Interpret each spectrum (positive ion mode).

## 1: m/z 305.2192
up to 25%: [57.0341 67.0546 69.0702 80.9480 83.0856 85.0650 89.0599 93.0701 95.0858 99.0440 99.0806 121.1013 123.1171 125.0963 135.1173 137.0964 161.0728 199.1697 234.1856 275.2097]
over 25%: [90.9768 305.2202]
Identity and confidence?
Precursor loses CH2O to 275.2097. Ion formula probably C16H30N2NaO2+. Another ion of the same compound would help confirm this. Confidence 0.58. Observed at 4.2 min.

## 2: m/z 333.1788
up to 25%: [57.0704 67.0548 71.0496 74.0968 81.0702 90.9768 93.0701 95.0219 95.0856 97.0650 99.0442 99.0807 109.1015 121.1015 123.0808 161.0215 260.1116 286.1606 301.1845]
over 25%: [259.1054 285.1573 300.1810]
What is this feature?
By mass alone: 109.1015 C8H13+, 97.0650 C6H9O+, 74.0968 C4H12N+. Observed at 4.0 min.

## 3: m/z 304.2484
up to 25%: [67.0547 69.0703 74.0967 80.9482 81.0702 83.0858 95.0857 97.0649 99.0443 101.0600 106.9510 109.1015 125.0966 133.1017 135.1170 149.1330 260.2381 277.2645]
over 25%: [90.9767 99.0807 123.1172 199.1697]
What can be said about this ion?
The ion is C16H34NO4+. Another ion of the same compound would help confirm this. Confidence 0.94. Observed at 4.1 min.

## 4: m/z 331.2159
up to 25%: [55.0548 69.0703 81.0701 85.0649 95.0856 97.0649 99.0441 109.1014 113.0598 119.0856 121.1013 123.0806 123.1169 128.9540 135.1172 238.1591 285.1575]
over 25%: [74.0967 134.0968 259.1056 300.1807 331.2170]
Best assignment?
By mass alone: 134.0968 C9H12N+, 95.0856 C7H11+, 74.0967 C4H12N+. Observed at 4.0 min.

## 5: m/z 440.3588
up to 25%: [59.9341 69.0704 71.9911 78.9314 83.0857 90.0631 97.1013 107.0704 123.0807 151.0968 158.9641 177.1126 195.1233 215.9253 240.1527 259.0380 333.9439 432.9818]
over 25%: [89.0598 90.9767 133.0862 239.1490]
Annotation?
Main product ions: 239.1490 C10H23O6+, 195.1233 C8H19O5+, 151.0968 C6H15O4+, 133.0862 C6H13O3+, 107.0704 C4H11O3+, 89.0598 C4H9O2+. Likely formula C22H46O7 ([M+NH4]+, ion C22H50NO7+). Confidence 0.92. Observed at 4.4 min.
Structure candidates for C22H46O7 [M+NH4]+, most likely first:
  OCCCCCCCCCCCCOCCOCCOCCOCCOCCO 0.21
  CCCCCCCCCCC(O)COCCOCCOCCOCCOCCO 0.05
  not listed 0.74

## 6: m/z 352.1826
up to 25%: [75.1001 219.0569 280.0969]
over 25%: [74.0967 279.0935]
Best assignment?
By mass alone: 74.0967 C4H12N+. Tentative formulas, best first: C23H27ClN+ (62% of fragment height). Observed at 4.2 min.

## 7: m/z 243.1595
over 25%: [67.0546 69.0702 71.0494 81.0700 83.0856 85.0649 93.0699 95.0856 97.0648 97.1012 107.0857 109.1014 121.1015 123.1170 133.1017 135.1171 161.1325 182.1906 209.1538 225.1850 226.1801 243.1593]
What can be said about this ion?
Precursor loses C6H10O4 to 97.1012. A weak lead: FA 13:2;O2, C13H22O4, [M+H]+. Confidence 0.62. Observed at 4.0 min.

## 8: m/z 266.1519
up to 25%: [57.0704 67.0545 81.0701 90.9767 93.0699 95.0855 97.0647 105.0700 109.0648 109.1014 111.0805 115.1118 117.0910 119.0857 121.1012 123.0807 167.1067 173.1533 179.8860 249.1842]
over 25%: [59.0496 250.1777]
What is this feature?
Ion formula probably C13H25KNO2+. Another ion of the same compound would help confirm this. Confidence 0.76. Observed at 4.0 min.

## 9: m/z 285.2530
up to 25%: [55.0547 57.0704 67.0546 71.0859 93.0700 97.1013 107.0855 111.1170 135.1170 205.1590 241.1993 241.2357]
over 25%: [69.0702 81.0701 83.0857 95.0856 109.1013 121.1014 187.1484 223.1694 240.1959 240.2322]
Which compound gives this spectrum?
Precursor loses CH3NO to 240.2322, C2H7N to 240.1959. By mass alone: 109.1013 C8H13+, 95.0856 C7H11+, 81.0701 C6H9+. Observed at 4.2 min.

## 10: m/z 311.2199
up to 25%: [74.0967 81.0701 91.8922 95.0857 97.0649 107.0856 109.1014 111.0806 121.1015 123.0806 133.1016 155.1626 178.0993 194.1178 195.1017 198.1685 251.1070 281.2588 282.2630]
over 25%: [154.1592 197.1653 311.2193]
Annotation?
By mass alone: 154.1592 C10H20N+, 123.0806 C8H11O+, 109.1014 C8H13+. Observed at 4.0 min.

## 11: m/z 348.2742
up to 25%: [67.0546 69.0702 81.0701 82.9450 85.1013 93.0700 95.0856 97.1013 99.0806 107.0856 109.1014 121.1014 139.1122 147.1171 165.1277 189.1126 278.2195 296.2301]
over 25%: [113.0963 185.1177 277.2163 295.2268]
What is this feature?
A weak lead: FA 18:1;O3, C18H34O5, [M+NH4]+. Confidence 0.56. Observed at 4.2 min.

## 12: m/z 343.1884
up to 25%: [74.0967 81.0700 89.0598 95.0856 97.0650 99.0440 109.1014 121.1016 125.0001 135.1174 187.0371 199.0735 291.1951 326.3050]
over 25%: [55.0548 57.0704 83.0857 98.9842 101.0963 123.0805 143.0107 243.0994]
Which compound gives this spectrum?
Likely formula C16H32O5 ([M+K]+, ion C16H32KO5+). Another ion of the same compound would help confirm this. Confidence 0.82. Observed at 4.1 min.

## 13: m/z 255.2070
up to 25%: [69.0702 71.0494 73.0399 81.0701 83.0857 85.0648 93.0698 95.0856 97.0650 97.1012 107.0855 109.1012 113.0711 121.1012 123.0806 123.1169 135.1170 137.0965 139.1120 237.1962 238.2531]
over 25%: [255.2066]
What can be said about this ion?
Precursor loses H2O to 237.1962. The ion is C14H27N2O2+. Confidence 0.91. Observed at 4.1 min.

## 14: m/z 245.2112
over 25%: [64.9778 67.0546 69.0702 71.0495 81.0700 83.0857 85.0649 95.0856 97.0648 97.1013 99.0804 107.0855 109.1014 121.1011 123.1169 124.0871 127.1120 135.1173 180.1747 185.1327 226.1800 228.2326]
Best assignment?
Assigned ions: 127.1120 C8H15O+, 71.0495 C4H7O+. Likely formula C14H28O3 ([M+H]+, ion C14H29O3+). Confidence 0.82. Observed at 3.9 min.

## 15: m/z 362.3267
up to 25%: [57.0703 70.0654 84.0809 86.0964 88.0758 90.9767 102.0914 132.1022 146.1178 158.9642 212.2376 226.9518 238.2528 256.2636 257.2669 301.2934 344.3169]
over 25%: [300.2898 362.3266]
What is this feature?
[M+H]+ of C20H43NO4; a weak lead is CCCCCCCCCCCCN(CCOCCO)CCOCCO or something close to it. Confidence 0.52. Observed at 4.3 min.
Structure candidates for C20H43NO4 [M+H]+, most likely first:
  CCCCCCCCCCCCN(CCOCCO)CCOCCO 0.52
  not listed 0.48

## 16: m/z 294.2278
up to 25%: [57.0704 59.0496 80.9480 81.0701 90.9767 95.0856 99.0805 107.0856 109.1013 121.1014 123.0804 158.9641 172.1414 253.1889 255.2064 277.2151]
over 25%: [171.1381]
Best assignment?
Likely formula C14H28O5 ([M+NH4]+, ion C14H32NO5+). Much of the strong signal is not assigned to this ion. Observed at 4.1 min.

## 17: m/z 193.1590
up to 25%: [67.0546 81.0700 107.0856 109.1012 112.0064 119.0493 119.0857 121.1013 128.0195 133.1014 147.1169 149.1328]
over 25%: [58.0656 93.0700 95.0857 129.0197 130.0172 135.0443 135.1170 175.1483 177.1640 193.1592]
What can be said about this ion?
Precursor loses H2O to 175.1483, C2H6O to 147.1169. Fragment formulas: 175.1483 C13H19+, 135.1170 C10H15+, 95.0857 C7H11+. The ion is C13H21O+. May be an in-source fragment. Observed at 4.1 min.

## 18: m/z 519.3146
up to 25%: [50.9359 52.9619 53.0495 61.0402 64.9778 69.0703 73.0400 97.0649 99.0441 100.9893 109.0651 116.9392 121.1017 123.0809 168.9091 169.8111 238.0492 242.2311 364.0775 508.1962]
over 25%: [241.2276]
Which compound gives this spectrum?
By mass alone: 97.0649 C6H9O+, 73.0400 C2H5N2O+. Observed at 4.2 min.

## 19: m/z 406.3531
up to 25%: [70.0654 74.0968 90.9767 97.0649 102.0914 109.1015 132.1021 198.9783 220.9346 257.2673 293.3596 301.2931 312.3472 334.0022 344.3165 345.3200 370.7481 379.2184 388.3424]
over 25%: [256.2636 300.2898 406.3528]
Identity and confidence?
Fragments: 344.3165 C20H42NO3+, 300.2898 C18H38NO2+, 256.2636 C16H34NO+, 70.0654 C4H8N+. Ion formula probably C22H48NO5+. Confidence 0.85. Observed at 4.3 min.

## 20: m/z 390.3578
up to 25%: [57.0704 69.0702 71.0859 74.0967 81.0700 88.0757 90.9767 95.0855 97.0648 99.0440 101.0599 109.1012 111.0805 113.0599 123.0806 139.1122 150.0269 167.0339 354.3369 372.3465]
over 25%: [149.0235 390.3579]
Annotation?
Ion formula probably C22H48NO4+. A better scan would help confirm this. Observed at 4.0 min.

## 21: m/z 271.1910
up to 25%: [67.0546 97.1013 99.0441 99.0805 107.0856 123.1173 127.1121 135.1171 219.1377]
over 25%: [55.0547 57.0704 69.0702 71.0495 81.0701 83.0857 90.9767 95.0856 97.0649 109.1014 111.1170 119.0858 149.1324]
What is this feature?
By mass alone: 109.1014 C8H13+, 95.0856 C7H11+, 69.0702 C5H9+. Observed at 3.9 min.

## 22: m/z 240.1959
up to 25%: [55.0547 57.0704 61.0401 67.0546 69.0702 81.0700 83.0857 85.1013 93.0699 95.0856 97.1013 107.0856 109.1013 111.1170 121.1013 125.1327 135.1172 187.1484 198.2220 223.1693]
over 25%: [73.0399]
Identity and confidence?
Assigned ions: 97.1013 C7H13+, 95.0856 C7H11+, 83.0857 C6H11+, 69.0702 C5H9+. Likely formula C14H22O2 ([M+NH4]+, ion C14H26NO2+). Much of the strong signal is not assigned to this ion. Observed at 4.2 min.

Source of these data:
Instrument: Q Exactive
Run type: blank
Data set: U19 T1000 Serum Untargeted Metabolomics
Tags: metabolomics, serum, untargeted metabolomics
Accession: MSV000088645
